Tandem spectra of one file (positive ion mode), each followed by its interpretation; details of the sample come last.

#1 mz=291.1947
big peaks (over 50%) | 249.185 [C16H25O2+ (C2H2O lost)], 291.196 [C18H27O3+ (precursor)]
mid-size peaks (10 to 50%) | 233.154 [C15H21O2+ (C3H6O lost)], 273.185 [C18H25O2+ (H2O lost)]
small peaks (up to 10%) | 55.055 [C4H7+], 67.055 [C5H7+], 69.070 [C5H9+], 79.055 [C6H7+], 81.070 [C6H9+], 90.977, 91.054 [C7H7+], 93.070 [C7H9+], 95.086 [C7H11+], 105.070 [C8H9+], 107.086 [C8H11+], 117.070 [C9H9+], 119.085 [C9H11+], 145.101 [C11H13+], 147.081 [C10H11O+], 222.937, 250.189, 259.169 [C17H23O2+ (CH4O lost)]
Best ion formula, uncertain: C18H27O3+. This scan alone may not settle the call. The spectrum may be mixed. It comes off at 429 s. CE 40.

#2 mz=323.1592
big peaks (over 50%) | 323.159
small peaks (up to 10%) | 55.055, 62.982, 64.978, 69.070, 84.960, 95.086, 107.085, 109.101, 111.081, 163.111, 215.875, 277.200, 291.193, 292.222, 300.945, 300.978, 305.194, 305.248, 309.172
Fragments with one fitting formula: 109.101 C8H13+, 107.085 C8H11+, 95.086 C7H11+, 69.070 C5H9+, 55.055 C4H7+. It comes off at 429 s. CE 40.

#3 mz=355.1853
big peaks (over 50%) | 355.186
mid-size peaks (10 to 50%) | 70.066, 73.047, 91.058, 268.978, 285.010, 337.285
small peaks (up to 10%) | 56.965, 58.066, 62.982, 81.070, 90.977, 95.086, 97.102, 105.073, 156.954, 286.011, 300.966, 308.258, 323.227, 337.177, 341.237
Reads as metal adduct ion. The spectrum may be mixed. It comes off at 430 s. CE 40.

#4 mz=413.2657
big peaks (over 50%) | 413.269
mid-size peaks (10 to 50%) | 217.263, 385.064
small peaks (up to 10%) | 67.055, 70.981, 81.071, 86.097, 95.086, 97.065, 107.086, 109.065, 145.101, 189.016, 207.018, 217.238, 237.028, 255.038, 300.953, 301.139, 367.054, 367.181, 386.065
Fragments with one fitting formula: 107.086 C8H11+, 97.065 C6H9O+, 95.086 C7H11+, 86.097 C5H12N+, 81.071 C6H9+, 67.055 C5H7+. The spectrum may be mixed. It comes off at 430 s. CE 40.

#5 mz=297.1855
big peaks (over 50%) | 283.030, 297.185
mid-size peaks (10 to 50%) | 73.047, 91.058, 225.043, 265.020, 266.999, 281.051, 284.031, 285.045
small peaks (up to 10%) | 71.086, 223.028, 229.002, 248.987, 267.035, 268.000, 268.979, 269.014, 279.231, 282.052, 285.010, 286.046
Likely magnesium adduct ion: MgC14H29N2OS+. This scan alone may not settle the call. The spectrum may be mixed. It comes off at 430 s. CE 40.

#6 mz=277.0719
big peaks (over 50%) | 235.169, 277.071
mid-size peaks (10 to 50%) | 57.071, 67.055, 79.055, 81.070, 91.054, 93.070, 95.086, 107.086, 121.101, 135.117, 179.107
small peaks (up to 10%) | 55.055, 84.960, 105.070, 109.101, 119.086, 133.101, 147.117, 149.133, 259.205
Best ion formula, uncertain: C14H13O6+. The call may need more than this one scan. The spectrum may be mixed. It comes off at 430 s. CE 40.

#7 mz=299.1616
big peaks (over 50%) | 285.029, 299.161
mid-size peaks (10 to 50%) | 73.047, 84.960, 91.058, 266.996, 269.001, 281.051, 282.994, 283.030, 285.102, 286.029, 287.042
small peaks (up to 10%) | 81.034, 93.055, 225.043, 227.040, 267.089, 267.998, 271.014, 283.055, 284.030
Ion formula C17H24NaO3+; adduct and structure open. This ion alone may not settle the call. Much of the strong signal is not assigned to this ion. It comes off at 430 s. CE 40.

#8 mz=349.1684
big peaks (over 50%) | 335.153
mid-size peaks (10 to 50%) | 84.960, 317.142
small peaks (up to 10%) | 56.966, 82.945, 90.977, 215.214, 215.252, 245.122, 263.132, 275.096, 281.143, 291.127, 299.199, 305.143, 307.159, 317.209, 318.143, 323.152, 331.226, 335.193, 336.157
Formula candidates: C16H29O6S+ (50% of fragment height). The spectrum may be mixed. It comes off at 430 s. CE 40.

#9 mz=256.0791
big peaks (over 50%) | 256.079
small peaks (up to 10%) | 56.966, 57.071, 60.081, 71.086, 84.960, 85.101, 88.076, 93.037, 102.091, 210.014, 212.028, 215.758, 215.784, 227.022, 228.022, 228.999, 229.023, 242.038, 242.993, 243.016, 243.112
Fragments with one fitting formula: 88.076 C4H10NO+, 71.086 C5H11+, 60.081 C3H10N+, 57.071 C4H9+. It comes off at 431 s. CE 40.

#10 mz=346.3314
big peaks (over 50%) | 346.331 [C20H44NO3+ (precursor)]
mid-size peaks (10 to 50%) | 88.076 [C4H10NO+], 284.295 [C18H38NO+ (C2H6O2 lost)]
small peaks (up to 10%) | 57.071 [C4H9+], 70.066 [C4H8N+], 71.086 [C5H11+], 72.081, 80.948, 85.102, 90.977, 102.092 [C5H12NO+], 120.081, 132.101, 146.117, 170.021, 174.128, 185.044, 278.893, 284.323, 285.298, 314.083, 328.320
[M+H]+ of C20H43NO3; a weak lead is 2-[2-(2-hydroxyethoxy)ethyl-tetradecylamino]ethanol, CCCCCCCCCCCCCCN(CCO)CCOCCO or something close to it. It comes off at 431 s. CE 40.
Ranked candidates for C20H43NO3 [M+H]+: 2-[2-(2-hydroxyethoxy)ethyl-tetradecylamino]ethanol, CCCCCCCCCCCCCCN(CCO)CCOCCO: 52%; other: 48%

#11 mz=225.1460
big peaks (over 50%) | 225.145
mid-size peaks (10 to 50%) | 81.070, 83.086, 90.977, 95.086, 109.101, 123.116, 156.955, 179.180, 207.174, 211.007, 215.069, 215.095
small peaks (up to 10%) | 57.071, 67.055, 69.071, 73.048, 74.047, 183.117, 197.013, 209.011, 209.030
Fragments with one fitting formula: 83.086 C6H11+, 69.071 C5H9+, 57.071 C4H9+. The spectrum may be mixed. It comes off at 432 s. CE 40.

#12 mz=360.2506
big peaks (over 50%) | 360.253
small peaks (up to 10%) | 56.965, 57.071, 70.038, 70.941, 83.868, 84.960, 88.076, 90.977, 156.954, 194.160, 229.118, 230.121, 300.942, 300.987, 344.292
Best ion formula, uncertain: C20H35NNaO3+. This ion alone may not settle the call. The spectrum may be mixed. It comes off at 432 s. CE 40.

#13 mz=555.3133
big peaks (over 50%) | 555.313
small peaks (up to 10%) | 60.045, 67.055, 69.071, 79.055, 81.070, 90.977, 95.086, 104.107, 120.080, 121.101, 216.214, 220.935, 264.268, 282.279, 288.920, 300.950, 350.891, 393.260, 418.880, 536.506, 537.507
Precursor loses C6H10O5 to 393.260. Fragments with one fitting formula: 120.080 C8H10N+, 104.107 C5H14NO+, 95.086 C7H11+, 81.070 C6H9+, 79.055 C6H7+, 69.071 C5H9+, 67.055 C5H7+, 60.045 C2H6NO+. It comes off at 432 s. CE 40.

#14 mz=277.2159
big peaks (over 50%) | 235.169 [C15H23O2+ (C3H6 lost)]
mid-size peaks (10 to 50%) | 57.069 [C4H9+], 57.073, 179.107 [C11H15O2+ (C7H14 lost)], 277.216 [C18H29O2+ (precursor)]
small peaks (up to 10%) | 67.053, 79.053, 81.069, 93.068, 95.084, 107.084, 109.100, 121.099, 123.042, 135.117, 149.132, 216.896, 217.159, 219.138 [C14H19O2+ (C4H10 lost)], 235.147, 236.173, 261.221
A weak lead: FA 18:3;O, C18H30O3, [M+H-H2O]+. This scan alone may not settle the call. The spectrum may be mixed. It comes off at 433 s. CE 40.

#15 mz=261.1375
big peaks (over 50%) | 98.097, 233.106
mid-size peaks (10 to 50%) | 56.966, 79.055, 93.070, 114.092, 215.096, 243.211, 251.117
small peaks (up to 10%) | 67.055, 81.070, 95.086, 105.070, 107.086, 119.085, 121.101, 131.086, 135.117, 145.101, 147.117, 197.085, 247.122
Precursor loses C2H4 to 233.106. Fragments with one fitting formula: 145.101 C11H13+, 135.117 C10H15+, 131.086 C10H11+, 121.101 C9H13+, 119.085 C9H11+, 114.092 C6H12NO+, 107.086 C8H11+, 105.070 C8H9+, 98.097 C6H12N+, 95.086 C7H11+, 93.070 C7H9+, 81.070 C6H9+, 79.055 C6H7+, 67.055 C5H7+. The spectrum may be mixed. It comes off at 433 s. CE 40.

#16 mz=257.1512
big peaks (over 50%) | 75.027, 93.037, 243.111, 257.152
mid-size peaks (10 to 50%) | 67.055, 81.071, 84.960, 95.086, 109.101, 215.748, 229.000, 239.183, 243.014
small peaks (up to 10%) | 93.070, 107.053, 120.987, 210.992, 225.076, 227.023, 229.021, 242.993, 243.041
Ion formula C15H22NaO2+; adduct and structure open. This ion alone may not settle the call. The spectrum may be mixed. It comes off at 433 s. CE 40.

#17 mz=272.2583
big peaks (over 50%) | 272.258 [C16H34NO2+ (precursor)]
mid-size peaks (10 to 50%) | 58.066 [C3H8N+], 104.071 [C4H10NO2+]
small peaks (up to 10%) | 57.071 [C4H9+], 62.061, 71.086 [C5H11+], 85.102 [C6H13+], 90.977, 102.055
Likely 2-(Dodecyldimethylammonio)acetate, CCCCCCCCCCCC[N+](C)(C)CC(=O)[O-] or a close isomer (C16H33NO2, [M+H]+). Likely class: Carboxylic acids and derivatives. It comes off at 433 s. CE 40.
Ranked candidates for C16H33NO2 [M+H]+: 2-(Dodecyldimethylammonio)acetate, CCCCCCCCCCCC[N+](C)(C)CC(=O)[O-]: 82%; other: 18%

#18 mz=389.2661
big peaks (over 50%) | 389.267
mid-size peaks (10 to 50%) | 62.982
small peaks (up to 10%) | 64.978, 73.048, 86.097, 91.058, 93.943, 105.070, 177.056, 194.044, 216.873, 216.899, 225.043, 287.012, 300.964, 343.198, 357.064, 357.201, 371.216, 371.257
Precursor loses H2O to 371.257. Fragments with one fitting formula: 105.070 C8H9+, 86.097 C5H12N+. It comes off at 434 s. CE 40.

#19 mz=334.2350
big peaks (over 50%) | 334.236 [C18H33NNaO3+ (precursor)]
mid-size peaks (10 to 50%) | 81.019, 220.131 [C11H19NNaO2+]
small peaks (up to 10%) | 94.027 [C3H5NNaO+], 108.042 [C4H7NNaO+], 136.073 [C6H11NNaO+], 150.088, 165.113, 194.116 [C9H17NNaO2+], 205.144, 216.083, 216.109, 233.174, 234.146 [C12H21NNaO2+], 246.148 [C13H21NNaO2+ (C5H12O lost)], 247.190, 248.164 [C13H23NNaO2+ (C5H10O lost)], 260.162 [C14H23NNaO2+ (C4H10O lost)], 262.179 [C14H25NNaO2+ (C4H8O lost)], 274.178 [C15H25NNaO2+ (C3H8O lost)], 288.193, 316.225 [C18H31NNaO2+ (H2O lost)]
Best ion formula, uncertain: C18H33NNaO3+. It comes off at 434 s. CE 40.

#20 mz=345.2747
big peaks (over 50%) | 226.216 [C14H28NO+]
mid-size peaks (10 to 50%) | 345.277 [C18H37N2O4+ (precursor)]
small peaks (up to 10%) | 57.070, 227.220, 284.295
Likely formula C18H36N2O4 ([M+H]+, ion C18H37N2O4+). Likely class: Carboxylic acids and derivatives. It comes off at 434 s. CE 40.
Ranked candidates for C18H36N2O4 [M+H]+: CCCCCCCCCCCC(=O)NCCN(CCO)CC(=O)O: 48%; other: 52%

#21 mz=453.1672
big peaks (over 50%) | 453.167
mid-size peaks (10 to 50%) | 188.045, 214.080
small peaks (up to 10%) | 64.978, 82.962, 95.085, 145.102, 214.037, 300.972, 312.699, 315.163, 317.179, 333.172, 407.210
Best ion formula, uncertain: C24H30KO6+. This ion alone may not settle the call. The spectrum may be mixed. It comes off at 434 s. CE 40.

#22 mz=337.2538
big peaks (over 50%) | 55.055 [C4H7+], 67.055 [C5H7+], 69.070 [C5H9+], 81.070 [C6H9+], 95.086 [C7H11+], 300.950, 300.980
Best ion formula, uncertain: C24H33O+. Possibly formed in the source. The spectrum may be mixed. It comes off at 434 s. CE 40.

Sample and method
Source: Triticum aestivum
Instrument: Thermo Q Exactive HF-X Orbitrap
Sample metadata: method: positive polarity, C18; strain: Zhengmai 7698; extract: 80% methanol; material: grain; sample source: wheat grains; chromatography: Reversed phase; Thermo Hypersil GOLD C18 (100 x 2.1mm, 1.9um)
Project: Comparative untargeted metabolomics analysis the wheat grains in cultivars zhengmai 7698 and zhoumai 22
